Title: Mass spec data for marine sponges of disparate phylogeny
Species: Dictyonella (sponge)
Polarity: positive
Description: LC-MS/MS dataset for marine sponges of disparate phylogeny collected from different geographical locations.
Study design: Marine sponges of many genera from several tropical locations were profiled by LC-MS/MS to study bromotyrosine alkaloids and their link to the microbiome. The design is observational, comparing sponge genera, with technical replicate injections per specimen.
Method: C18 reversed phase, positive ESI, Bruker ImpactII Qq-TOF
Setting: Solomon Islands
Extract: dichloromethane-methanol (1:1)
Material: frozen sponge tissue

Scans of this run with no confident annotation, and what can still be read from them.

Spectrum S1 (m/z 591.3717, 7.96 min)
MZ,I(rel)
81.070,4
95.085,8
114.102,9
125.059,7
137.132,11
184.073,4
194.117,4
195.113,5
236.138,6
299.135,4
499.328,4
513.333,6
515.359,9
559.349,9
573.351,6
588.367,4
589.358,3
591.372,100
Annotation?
Neutral losses: CH4O to 559.349. Fragments with one fitting formula: 95.085 C7H11+, 81.070 C6H9+. No confident formula. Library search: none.

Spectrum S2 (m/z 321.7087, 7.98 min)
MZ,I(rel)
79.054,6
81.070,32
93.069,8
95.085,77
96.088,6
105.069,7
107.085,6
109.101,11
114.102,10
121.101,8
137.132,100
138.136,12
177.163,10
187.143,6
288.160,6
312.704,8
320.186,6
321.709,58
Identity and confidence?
Fragments with one fitting formula: 109.101 C8H13+, 107.085 C8H11+, 95.085 C7H11+, 81.070 C6H9+, 79.054 C6H7+. No confident formula. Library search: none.

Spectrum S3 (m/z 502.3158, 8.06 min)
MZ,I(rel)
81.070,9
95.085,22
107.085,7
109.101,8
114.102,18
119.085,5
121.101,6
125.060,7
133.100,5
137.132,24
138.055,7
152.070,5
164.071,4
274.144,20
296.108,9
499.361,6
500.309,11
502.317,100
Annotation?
Best ion formula, uncertain: C29H44NO6+.

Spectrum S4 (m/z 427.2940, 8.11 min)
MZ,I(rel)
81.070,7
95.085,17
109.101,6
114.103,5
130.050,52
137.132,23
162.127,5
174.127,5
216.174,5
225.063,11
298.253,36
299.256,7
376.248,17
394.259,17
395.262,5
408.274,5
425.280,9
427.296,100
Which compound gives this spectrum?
Neutral losses: C5H7NO3 to 298.253. Fragments with one fitting formula: 130.050 C5H8NO3+, 109.101 C8H13+, 95.085 C7H11+, 81.070 C6H9+. Candidate ion formulas, none certain: C26H39N2O3+ 0.30. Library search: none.

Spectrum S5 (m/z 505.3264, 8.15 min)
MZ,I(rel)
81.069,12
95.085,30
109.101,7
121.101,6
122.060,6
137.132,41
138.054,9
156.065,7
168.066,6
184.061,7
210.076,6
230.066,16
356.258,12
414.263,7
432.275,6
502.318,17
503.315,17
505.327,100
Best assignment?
Neutral losses: C3H9NO2 to 414.263. Fragments with one fitting formula: 109.101 C8H13+, 95.085 C7H11+. No confident formula. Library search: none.

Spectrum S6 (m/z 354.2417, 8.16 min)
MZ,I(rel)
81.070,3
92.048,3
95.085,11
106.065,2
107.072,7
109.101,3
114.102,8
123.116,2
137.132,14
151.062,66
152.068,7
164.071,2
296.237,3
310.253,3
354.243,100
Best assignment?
Candidate ion formulas, none certain: C23H32NO2+ 0.79. Top candidate: [M+H]+ of C23H31NO2. If C23H32NO2+: main product ions: 109.101 C8H13+, 95.085 C7H11+. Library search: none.

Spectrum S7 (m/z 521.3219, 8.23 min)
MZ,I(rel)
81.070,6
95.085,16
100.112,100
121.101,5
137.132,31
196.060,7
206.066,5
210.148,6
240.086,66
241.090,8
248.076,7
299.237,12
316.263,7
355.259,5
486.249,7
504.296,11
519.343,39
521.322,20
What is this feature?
Neutral losses: NH3 to 504.296. Best ion formula, uncertain: C28H45N2O7+.

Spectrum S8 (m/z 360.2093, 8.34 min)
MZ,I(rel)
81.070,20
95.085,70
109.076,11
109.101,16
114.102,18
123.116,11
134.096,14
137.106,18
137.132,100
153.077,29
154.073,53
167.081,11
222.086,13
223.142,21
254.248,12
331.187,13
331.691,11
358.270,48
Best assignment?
Fragments with one fitting formula: 134.096 C9H12N+, 109.101 C8H13+, 109.076 C6H9N2+, 95.085 C7H11+, 81.070 C6H9+. No confident formula. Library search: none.

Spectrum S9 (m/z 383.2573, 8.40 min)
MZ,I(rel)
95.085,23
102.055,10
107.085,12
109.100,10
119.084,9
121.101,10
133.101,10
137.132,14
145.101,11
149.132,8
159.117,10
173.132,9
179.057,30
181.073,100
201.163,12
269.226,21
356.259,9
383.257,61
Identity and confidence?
Best ion formula, uncertain: C25H35O3+.

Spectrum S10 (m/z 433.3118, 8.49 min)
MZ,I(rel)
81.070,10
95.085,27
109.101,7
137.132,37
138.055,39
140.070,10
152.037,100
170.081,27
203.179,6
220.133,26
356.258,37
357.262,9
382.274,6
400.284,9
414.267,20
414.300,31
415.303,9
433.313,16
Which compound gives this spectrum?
Best ion formula, uncertain: C26H42NO4+. What was isolated is the M+1 isotope of that ion.

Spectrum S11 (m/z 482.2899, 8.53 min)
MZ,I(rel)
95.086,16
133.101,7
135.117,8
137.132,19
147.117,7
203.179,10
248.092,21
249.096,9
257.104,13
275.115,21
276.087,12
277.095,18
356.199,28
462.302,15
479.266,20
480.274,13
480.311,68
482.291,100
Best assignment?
Fragments with one fitting formula: 147.117 C11H15+, 135.117 C10H15+, 133.101 C10H13+, 95.086 C7H11+. No confident formula. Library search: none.

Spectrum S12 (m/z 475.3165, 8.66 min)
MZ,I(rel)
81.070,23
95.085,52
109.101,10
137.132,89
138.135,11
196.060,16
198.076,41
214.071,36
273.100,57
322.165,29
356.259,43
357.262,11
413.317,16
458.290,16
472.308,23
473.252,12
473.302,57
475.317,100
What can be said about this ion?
Neutral losses: NH3 to 458.290. Fragments: 356.259 C23H34NO2+, 322.165 C17H24NO5+, 214.071 C9H12NO5+, 198.076 C9H12NO4+, 95.085 C7H11+, 81.070 C6H9+. Best ion formula, uncertain: C27H43N2O5+.
Chance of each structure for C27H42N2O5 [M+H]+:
  CCC(C)C1CCC2C3C4CC5CC(CCC5(C)C3CCC12C)OCCOC(=O)N=NC(=O)O4 (18%)
  not listed (82%)

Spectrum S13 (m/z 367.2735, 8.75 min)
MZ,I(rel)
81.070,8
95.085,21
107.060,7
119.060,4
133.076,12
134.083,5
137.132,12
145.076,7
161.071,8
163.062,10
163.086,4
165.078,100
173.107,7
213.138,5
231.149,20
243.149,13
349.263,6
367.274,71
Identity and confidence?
Best ion formula, uncertain: C24H35N2O+.

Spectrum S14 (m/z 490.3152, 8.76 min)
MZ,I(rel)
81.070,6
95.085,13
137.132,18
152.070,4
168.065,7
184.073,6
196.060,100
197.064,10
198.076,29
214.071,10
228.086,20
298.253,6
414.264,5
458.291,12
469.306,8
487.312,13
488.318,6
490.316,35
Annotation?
Neutral losses: CH4O to 458.291. Assigned ions: 198.076 C9H12NO4+, 196.060 C9H10NO4+. Best ion formula, uncertain: C28H44NO6+.

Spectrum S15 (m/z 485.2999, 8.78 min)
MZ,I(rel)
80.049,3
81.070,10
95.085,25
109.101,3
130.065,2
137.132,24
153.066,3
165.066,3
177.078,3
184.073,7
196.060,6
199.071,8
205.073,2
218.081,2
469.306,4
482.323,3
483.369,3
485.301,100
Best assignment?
Fragments with one fitting formula: 130.065 C9H8N+, 109.101 C8H13+, 95.085 C7H11+, 81.070 C6H9+, 80.049 C5H6N+. Candidate ion formulas, none certain: C28H41N2O5+ 0.14. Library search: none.
